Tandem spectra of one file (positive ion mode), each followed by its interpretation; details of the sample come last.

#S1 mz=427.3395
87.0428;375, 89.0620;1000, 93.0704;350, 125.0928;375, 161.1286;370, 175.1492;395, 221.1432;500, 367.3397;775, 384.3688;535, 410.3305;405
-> Small ions: 93.0704 C7H9+, 87.0428 C4H7O2+. RT = 467 s

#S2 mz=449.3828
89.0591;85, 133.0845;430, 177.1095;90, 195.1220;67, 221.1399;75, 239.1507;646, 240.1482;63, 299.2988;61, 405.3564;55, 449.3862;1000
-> Composition C25H53O6+; not identified further. A better scan would help confirm this. RT = 464 s

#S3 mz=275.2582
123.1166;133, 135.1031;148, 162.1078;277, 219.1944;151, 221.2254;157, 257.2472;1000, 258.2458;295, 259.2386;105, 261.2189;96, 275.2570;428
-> Neutral losses: H2O to 257.2472, 3 H2O to 221.2254, C4H8 to 219.1944. Ion formula probably C16H35O3+. A better scan would help confirm this. Confidence 0.71. RT = 459 s

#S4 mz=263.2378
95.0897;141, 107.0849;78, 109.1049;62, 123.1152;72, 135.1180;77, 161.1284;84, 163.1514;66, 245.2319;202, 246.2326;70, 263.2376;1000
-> Composition C18H31O+; not identified further. RT = 450 s

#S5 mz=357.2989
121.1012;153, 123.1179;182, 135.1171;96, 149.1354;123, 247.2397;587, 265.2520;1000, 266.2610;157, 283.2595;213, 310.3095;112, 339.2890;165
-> Neutral losses: H2O to 339.2890. Likely formula C21H40O4 ([M+H]+, ion C21H41O4+). Confidence 0.83. RT = 445 s

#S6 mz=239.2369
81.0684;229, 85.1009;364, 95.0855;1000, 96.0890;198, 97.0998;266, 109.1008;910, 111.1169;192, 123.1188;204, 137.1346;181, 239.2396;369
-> Likely formula C16H32O2 ([M+H-H2O]+, ion C16H31O+). Class: Fatty Acyls. A better scan would help confirm this. Confidence 0.72. RT = 457 s.
Chance of each structure for C16H32O2 [M+H-H2O]+: Palmitic acid, CCCCCCCCCCCCCCCC(=O)O 0.26 | 2,3-dimethyltetradecanoic acid, CCCCCCCCCCCC(C)C(C)C(=O)O 0.06 | 3,5-dimethyl-tetradecanoic acid, CCCCCCCCCC(C)CC(C)CC(=O)O 0.03 | not listed 0.65

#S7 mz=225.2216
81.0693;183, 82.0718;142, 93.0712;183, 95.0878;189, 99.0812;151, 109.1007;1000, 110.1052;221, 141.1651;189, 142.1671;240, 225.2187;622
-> Small ions: 109.1007 C8H13+, 99.0812 C6H11O+. Formula candidates: C15H29O+ (score 0.53, explains 43%). RT = 439 s

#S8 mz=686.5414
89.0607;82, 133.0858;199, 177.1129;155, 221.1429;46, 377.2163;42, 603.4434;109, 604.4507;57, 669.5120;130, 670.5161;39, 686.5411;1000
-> Neutral losses: NH3 to 669.5120. Likely formula C35H72O11 ([M+NH4]+, ion C35H76NO11+). Class: Organooxygen compounds. Confidence 0.75. RT = 455 s.
Chance of each structure for C35H72O11 [M+NH4]+: CCCCCCCCCCCCCCCOCCOCCOCCOCCOCCOCCOCCOCCOCCOCCO 0.20 | not listed 0.80

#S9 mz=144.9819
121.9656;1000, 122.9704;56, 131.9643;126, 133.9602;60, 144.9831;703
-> Reads as inorganic or metal-containing ion. Confidence 0.80. RT = 438 s

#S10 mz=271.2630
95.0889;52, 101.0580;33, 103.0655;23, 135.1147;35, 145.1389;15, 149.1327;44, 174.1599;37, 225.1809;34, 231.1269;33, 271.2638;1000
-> Ion formula probably C17H35O2+. RT = 475 s

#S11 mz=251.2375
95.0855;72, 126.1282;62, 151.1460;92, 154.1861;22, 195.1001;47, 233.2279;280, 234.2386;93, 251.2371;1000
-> Neutral losses: H2O to 233.2279. Ion formula probably C17H31O+. Confidence 0.83. RT = 449 s.
Chance of each structure for C17H30O [M+H]+: CCC(O)C1C2CCC3C2C(C)(C)CCCC31C 0.20 | 5,5,7-trimethyltricyclo[6.6.0.02,7]tetradecan-3-ol, CC1(C)CC(O)C2C3CCCCCCC3C2(C)C1 0.09 | not listed 0.71

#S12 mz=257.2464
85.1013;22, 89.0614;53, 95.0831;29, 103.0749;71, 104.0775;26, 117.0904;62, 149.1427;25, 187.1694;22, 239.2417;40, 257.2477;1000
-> Composition C16H33O2+; not identified further. RT = 456 s

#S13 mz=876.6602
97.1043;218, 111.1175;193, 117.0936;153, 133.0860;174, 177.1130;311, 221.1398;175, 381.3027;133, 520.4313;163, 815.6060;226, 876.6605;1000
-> Composition C44H94NO15+; not identified further. A better scan would help confirm this. Confidence 0.91. RT = 471 s

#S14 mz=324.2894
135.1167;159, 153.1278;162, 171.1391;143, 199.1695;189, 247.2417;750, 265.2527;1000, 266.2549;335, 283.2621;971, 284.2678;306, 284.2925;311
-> Ion formula probably C20H38NO2+. Confidence 0.64. RT = 467 s

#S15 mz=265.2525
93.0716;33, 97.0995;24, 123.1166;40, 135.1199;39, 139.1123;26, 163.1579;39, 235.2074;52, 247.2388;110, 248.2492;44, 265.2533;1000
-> Ion formula probably C18H33O+. RT = 467 s

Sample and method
Organism or sample type: Homo sapiens
Mass spectrometer: maXis
Preparation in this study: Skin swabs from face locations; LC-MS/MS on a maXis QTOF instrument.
Sample metadata: treatment: Colgate facial cleanser; time: day 14, 0 hours after use; material: facial skin swab
Title: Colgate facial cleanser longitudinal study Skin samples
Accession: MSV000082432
